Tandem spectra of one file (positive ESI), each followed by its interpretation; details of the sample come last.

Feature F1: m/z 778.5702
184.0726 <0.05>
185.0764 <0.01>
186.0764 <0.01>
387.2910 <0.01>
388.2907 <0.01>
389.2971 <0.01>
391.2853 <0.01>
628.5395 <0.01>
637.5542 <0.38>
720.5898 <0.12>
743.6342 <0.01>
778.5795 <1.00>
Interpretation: Composition C45H81NO7P+; not identified further. Elutes at 6.9 min.

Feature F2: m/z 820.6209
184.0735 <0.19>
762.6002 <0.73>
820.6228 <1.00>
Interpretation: Tentative composition C48H87NO7P+. This scan alone may not settle the call. Elutes at 7.0 min.

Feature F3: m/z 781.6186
598.5526 <0.12>
722.5446 <0.22> [C40H78NNaO6P+ (C3H9N lost)]
781.6175 <1.00> [precursor]
Interpretation: Likely formula C43H87N2O6P ([M+Na]+, ion C43H87N2NaO6P+). Elutes at 7.1 min.

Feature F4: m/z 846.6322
184.0735 <0.14> [C5H15NO4P+]
759.6348 <0.02>
788.6151 <1.00> [C48H85O6P+•]
Interpretation: Likely formula C50H88NO7P ([M+H]+, ion C50H89NO7P+). Elutes at 7.1 min.

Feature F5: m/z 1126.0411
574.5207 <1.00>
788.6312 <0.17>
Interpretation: Tentative composition C70H138N2NaO6+. Another ion of the same compound would help confirm this. Elutes at 7.2 min.

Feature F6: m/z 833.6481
650.5839 <0.11>
774.5767 <0.20> [C44H82NNaO6P+ (C3H9N lost)]
833.6491 <1.00> [precursor]
Interpretation: [M+Na]+ of SM 42:3;O2, C47H91N2O6P. Elutes at 7.2 min.

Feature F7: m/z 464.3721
74.0977 <0.47> [C4H12N+]
88.1102 <0.06>
102.1278 <0.01>
143.1579 <0.01>
165.0442 <0.02>
381.2037 <0.08>
413.7942 <0.11>
429.3858 <0.02>
447.1136 <0.08>
447.3742 <0.18> [C28H49NO3+•]
464.3764 <1.00> [precursor]
Interpretation: Tentative composition C28H50NO4+. This scan alone may not settle the call. Elutes at 7.4 min.
Chance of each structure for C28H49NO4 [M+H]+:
  CCCCNC(=O)CCC(C)C1CCC2C3C(O)CC4CC(O)CCC4(C)C3CC(O)C12C 20%
  CCC(C)NC(=O)CCC(C)C1CCC2C3C(O)CC4CC(O)CCC4(C)C3CC(O)C12C 4%
  not listed 76%

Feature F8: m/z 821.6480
638.5826 <0.10>
762.5762 <0.20> [C43H82NNaO6P+ (C3H9N lost)]
821.6494 <1.00> [precursor]
Interpretation: Likely formula C46H91N2O6P ([M+Na]+, ion C46H91N2NaO6P+). Elutes at 7.4 min.

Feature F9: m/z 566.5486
224.2370 <0.03>
236.2370 <0.29> [C16H30N+]
252.2685 <0.02>
254.2479 <0.04> [C16H32NO+]
264.2687 <0.21> [C18H34N+]
282.2799 <0.03>
518.5196 <0.01>
530.5308 <0.09> [C36H68NO+ (2 H2O lost)]
548.5402 <1.00> [C36H70NO2+ (H2O lost)]
566.5509 <0.26> [precursor]
Interpretation: A weak lead: Cer 36:1;O2, C36H71NO3, [M+H]+. Elutes at 7.4 min.

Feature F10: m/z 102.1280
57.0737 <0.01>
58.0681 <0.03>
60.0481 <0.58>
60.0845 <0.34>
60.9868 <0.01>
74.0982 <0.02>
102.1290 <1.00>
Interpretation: Tentative composition C6H16N+. Elutes at 7.5 min.

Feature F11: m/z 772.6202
184.0733 <0.15> [C5H15NO4P+]
504.3463 <0.01> [C26H51NO6P+]
631.5645 <0.15> [C41H75O4+ (C3H12NO3P lost)]
770.1895 <0.01>
772.6180 <1.00> [precursor]
Interpretation: Likely formula C44H86NO7P ([M+H]+, ion C44H87NO7P+). Elutes at 7.5 min.

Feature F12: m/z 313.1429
57.0326 <0.02>
57.0738 <0.11>
65.0386 <0.04> [C5H5+]
67.0527 <0.02>
91.0553 <0.75> [C7H7+]
91.0855 <0.02>
95.0897 <0.06>
149.0235 <1.00> [C8H5O3+ (C11H16O lost)]
170.0833 <0.01>
184.1096 <0.03>
205.0876 <0.27> [C12H13O3+ (C7H8O lost)]
212.0922 <0.03>
212.1338 <0.05>
271.1335 <0.02>
271.1475 <0.02>
271.1707 <0.04>
Interpretation: Likely Benzyl butyl phthalate, CCCCOC(=O)c1ccccc1C(=O)OCc1ccccc1 or a close isomer (C19H20O4, [M+H]+). Class: Benzene and substituted derivatives. Elutes at 7.5 min.
Chance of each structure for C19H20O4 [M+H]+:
  Benzyl butyl phthalate, CCCCOC(=O)c1ccccc1C(=O)OCc1ccccc1 44%
  not listed 56%

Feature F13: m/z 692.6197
83.0874 <0.01>
100.1130 <0.24> [C6H14N+]
319.1946 <0.01>
320.2018 <0.01>
575.5504 <0.01>
575.5701 <0.01>
577.5079 <0.01>
593.5518 <0.01>
632.4612 <0.03>
657.6103 <0.01>
692.6147 <1.00> [precursor]
Interpretation: Likely formula C43H81NO5 ([M+H]+, ion C43H82NO5+). Elutes at 7.5 min.

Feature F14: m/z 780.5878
294.3155 <0.01>
307.3016 <0.01>
363.2874 <0.01>
389.3053 <0.32> [C25H41O3+]
392.2918 <0.14> [C20H43NO4P+]
466.3328 <0.01>
512.3128 <0.03> [C27H47NO6P+]
597.4817 <0.01>
621.5679 <0.01>
639.5695 <0.13> [C43H75O3+ (C2H8NO4P lost)]
721.4641 <0.01>
762.5812 <0.01>
778.1118 <0.01>
780.5878 <1.00> [precursor]
Interpretation: A weak lead: PE O-40:5, C45H82NO7P, [M+H]+. Elutes at 7.5 min.

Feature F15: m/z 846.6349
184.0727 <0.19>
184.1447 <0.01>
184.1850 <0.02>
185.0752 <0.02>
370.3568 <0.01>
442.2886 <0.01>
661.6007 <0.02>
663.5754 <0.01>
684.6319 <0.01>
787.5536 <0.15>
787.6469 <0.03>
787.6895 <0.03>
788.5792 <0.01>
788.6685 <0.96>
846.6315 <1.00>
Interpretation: Tentative composition C48H90NNaO7P+. This scan alone may not settle the call. Elutes at 7.5 min.

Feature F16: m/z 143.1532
59.0639 <0.12>
60.0488 <0.02>
60.0850 <0.01>
84.0821 <0.08> [C5H10N+ (C3H9N lost)]
101.1078 <0.11> [C5H13N2+ (C3H6 lost)]
102.0921 <0.02>
143.1556 <1.00> [precursor]
Interpretation: Likely formula C8H18N2 ([M+H]+, ion C8H19N2+). Elutes at 7.6 min.
Chance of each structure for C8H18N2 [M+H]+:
  N,N'-di(propan-2-yl)ethene-1,2-diamine, CC(C)NC=CNC(C)C 6%
  N,N'-di(propan-2-yl)ethanimidamide, CC(=NC(C)C)NC(C)C 6%
  not listed 88%

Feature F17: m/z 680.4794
383.1402 <0.01>
439.2033 <0.04>
495.2656 <0.18> [C30H40O4P+ (C12H27N lost)]
551.3287 <0.23> [C34H48O4P+ (C8H19N lost)]
607.3916 <0.35> [C38H56O4P+ (C4H11N lost)]
663.4526 <1.00> [C42H64O4P+ (NH3 lost)]
680.4806 <0.14> [precursor]
Interpretation: [M+NH4]+ of C42H63O4P, probably Tris(2,4-di-tert-butylphenyl)phosphate, CC(C)(C)c1ccc(OP(=O)(Oc2ccc(C(C)(C)C)cc2C(C)(C)C)Oc2ccc(C(C)(C)C)cc2C(C)(C)C)c(C(C)(C)C)c1. Class: Organic phosphoric acids and derivatives. Elutes at 7.6 min.
Chance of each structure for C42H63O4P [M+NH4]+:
  Tris(2,4-di-tert-butylphenyl)phosphate, CC(C)(C)c1ccc(OP(=O)(Oc2ccc(C(C)(C)C)cc2C(C)(C)C)Oc2ccc(C(C)(C)C)cc2C(C)(C)C)c(C(C)(C)C)c1 73%
  tris(3,5-ditert-butylphenyl) phosphate, CC(C)(C)c1cc(OP(=O)(Oc2cc(C(C)(C)C)cc(C(C)(C)C)c2)Oc2cc(C(C)(C)C)cc(C(C)(C)C)c2)cc(C(C)(C)C)c1 4%
  not listed 23%

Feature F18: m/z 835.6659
652.6012 <0.10>
776.5921 <0.20> [C44H84NNaO6P+ (C3H9N lost)]
835.6644 <1.00> [precursor]
Interpretation: [M+Na]+ of SM 42:2;O2, C47H93N2O6P. Elutes at 7.6 min.

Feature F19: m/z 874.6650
184.0734 <0.15> [C5H15NO4P+]
441.2850 <0.01>
787.6664 <0.29>
815.5766 <0.03>
815.6944 <0.02>
816.6482 <0.37>
836.6752 <0.01>
844.6498 <0.01>
874.6671 <1.00> [precursor]
Interpretation: Tentative composition C52H93NO7P+. Elutes at 7.6 min.

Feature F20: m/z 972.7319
264.2692 <0.10> [C18H34N+]
282.2782 <0.01>
600.6019 <0.02>
612.6078 <0.09> [C42H78NO+]
614.6373 <0.01>
630.6163 <0.74> [C42H80NO2+]
648.6237 <0.13>
792.6732 <0.04> [C48H90NO7+ (C6H12O6 lost)]
954.7202 <0.83> [C54H100NO12+ (H2O lost)]
972.7307 <1.00> [precursor]
Interpretation: A weak lead: Hex2Cer 42:2;O2, C54H101NO13, [M+H]+. Elutes at 7.6 min.

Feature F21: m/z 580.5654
236.2382 <0.07> [C16H30N+]
250.2537 <0.09> [C17H32N+]
252.2684 <0.03>
264.2695 <0.29> [C18H34N+]
282.2798 <0.05> [C18H36NO+]
292.3009 <0.04> [C20H38N+]
369.3559 <0.02>
532.5421 <0.02>
544.5430 <0.09> [C37H70NO+ (2 H2O lost)]
562.5546 <1.00> [C37H72NO2+ (H2O lost)]
563.4616 <0.01>
563.5788 <0.02>
580.5574 <0.49>
Interpretation: A weak lead: Cer 37:1;O2, C37H73NO3, [M+H]+. Elutes at 7.7 min.

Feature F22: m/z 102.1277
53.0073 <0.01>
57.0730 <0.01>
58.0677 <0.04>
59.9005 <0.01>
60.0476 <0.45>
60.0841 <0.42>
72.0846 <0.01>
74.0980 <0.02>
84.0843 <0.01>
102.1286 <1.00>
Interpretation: Tentative composition C6H16N+. Elutes at 7.9 min.

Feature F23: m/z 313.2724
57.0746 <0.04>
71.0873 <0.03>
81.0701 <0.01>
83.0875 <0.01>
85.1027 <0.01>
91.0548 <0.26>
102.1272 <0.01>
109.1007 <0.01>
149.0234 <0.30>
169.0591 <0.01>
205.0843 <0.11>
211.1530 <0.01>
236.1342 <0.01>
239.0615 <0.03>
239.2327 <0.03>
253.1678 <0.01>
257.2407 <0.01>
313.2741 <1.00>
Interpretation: Composition C19H37O3+; not identified further. May be an in-source fragment. Elutes at 7.9 min.

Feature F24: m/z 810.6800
184.0728 <0.07>
262.2548 <0.01>
264.2684 <0.19> [C18H34N+]
282.2800 <0.03>
600.6071 <0.02>
612.6080 <0.13> [C42H78NO+ (C6H14O7 lost)]
614.6232 <0.04>
626.5867 <0.01>
627.5442 <0.02>
627.5967 <0.04>
630.6179 <0.45> [C42H80NO2+ (C6H12O6 lost)]
648.6337 <0.08> [C42H82NO3+ (C6H10O5 lost)]
669.6154 <0.04> [C45H81O3+ (C3H11NO5 lost)]
751.5795 <0.05>
790.1453 <0.02>
792.6718 <1.00> [C48H90NO7+ (H2O lost)]
793.6489 <0.02>
807.6937 <0.01>
Interpretation: A weak lead: HexCer 42:2;O2, C48H91NO8, [M+H]+. Elutes at 7.9 min.

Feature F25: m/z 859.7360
184.0743 <0.25> [C5H15NO4P+]
220.1829 <0.02>
559.3949 <0.01>
560.3989 <0.04>
562.4250 <0.02>
586.4089 <0.01>
601.5126 <0.01>
602.5269 <0.01>
697.6398 <0.03>
758.5754 <0.05>
764.5071 <0.02>
772.5909 <0.01>
799.6398 <0.03>
799.6630 <0.05>
801.6837 <1.00> [C46H94N2O6P+ (C2H6N2 lost)]
824.6736 <0.05>
842.5793 <0.02>
842.6408 <0.02>
Interpretation: Tentative composition C48H100N4O6P+. Another ion of the same compound would help confirm this. Elutes at 7.9 min.

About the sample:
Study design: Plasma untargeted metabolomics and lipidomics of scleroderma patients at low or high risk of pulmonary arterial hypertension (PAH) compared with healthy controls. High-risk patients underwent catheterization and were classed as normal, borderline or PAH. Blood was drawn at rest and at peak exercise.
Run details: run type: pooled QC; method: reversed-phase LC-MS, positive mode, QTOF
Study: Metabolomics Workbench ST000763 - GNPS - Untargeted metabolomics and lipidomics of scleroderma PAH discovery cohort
